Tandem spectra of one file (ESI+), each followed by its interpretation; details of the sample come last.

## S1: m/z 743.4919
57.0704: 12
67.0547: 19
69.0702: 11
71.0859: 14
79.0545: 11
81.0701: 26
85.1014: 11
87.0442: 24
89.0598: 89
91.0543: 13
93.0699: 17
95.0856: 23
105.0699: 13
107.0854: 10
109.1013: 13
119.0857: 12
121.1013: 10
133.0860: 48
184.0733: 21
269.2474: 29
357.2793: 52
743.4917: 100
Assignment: Tentatively CCCCCC=CCC=CCCCCCCCC(=O)OCCOCCOCCOCCOCCOCCOCCOCCOCCOCCO or a related isomer (C38H72O12, [M+Na]+). Another ion of the same compound would help confirm this. Estimated probability 0.60. Observed at 5.0 min.

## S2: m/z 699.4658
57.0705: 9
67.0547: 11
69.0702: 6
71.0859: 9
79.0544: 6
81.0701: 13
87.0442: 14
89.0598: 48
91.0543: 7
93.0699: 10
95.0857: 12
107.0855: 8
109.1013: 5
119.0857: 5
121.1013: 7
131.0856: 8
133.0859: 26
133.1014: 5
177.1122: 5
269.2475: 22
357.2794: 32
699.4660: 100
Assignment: Ion C36H68NaO11+, likely [M+Na]+ of C36H68O11; structure open. Another ion of the same compound would help confirm this. Estimated probability 0.87. Observed at 5.0 min.

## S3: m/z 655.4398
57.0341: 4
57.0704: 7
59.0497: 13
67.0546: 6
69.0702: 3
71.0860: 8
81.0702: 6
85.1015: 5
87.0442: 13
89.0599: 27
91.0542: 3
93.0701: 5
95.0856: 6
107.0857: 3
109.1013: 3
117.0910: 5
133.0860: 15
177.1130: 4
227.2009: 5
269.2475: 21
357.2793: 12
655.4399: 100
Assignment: Ion formula probably C34H64NaO10+. Another ion of the same compound would help confirm this. Estimated probability 0.64. Observed at 5.0 min.

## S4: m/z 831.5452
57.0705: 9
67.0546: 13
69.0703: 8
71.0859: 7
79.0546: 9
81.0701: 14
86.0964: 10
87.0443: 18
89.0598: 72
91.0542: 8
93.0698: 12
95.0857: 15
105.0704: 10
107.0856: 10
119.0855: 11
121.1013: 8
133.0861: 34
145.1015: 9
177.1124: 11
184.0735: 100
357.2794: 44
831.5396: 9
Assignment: Low-mass fragments fit 95.0857 C7H11+, 89.0598 C4H9O2+, 87.0443 C4H7O2+. Observed at 5.0 min.

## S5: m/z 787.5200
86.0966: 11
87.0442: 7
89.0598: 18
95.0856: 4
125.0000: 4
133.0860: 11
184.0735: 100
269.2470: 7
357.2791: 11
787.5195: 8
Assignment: Low-mass fragments fit 89.0598 C4H9O2+, 87.0442 C4H7O2+, 86.0966 C5H12N+. Observed at 5.0 min.

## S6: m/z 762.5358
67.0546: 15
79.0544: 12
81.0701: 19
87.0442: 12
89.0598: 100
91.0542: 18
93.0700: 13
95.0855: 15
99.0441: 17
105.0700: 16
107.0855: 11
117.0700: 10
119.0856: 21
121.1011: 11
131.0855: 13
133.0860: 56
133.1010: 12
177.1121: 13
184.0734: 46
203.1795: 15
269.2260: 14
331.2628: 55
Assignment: Low-mass fragments fit 119.0856 C9H11+, 89.0598 C4H9O2+, 81.0701 C6H9+. Observed at 5.0 min.

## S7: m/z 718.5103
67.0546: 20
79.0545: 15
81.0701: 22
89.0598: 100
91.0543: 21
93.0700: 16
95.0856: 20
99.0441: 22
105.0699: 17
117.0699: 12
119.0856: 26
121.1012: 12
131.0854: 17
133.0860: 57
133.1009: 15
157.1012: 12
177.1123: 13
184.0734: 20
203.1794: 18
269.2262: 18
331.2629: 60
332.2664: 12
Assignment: Ion C38H72NO11+, likely [M+NH4]+ of C38H68O11; structure open. Estimated probability 0.77. Observed at 5.0 min.
Chance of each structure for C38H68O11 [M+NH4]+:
  CCCCCC=CCC=CCC=CCC=CCCCC(=O)OCCOCCOCCOCCOCCOCCOCCOCCOCCO (in silico) 0.18
  none of these 0.82

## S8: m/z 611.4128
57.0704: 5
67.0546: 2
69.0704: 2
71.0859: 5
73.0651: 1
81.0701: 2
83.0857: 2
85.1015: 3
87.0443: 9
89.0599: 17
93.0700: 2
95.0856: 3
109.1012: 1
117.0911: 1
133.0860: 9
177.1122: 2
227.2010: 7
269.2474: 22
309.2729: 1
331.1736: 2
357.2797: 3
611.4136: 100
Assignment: Ion C32H60NaO9+, likely [M+Na]+ of C32H60O9; structure open. Another ion of the same compound would help confirm this. Estimated probability 0.84. Observed at 5.1 min.

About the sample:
Organism or sample type: Homo sapiens
Acquired on: Q Exactive
Time: day 6
Method: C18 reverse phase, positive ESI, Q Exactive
Material: feces
Extract: ethanol-water (9:1)
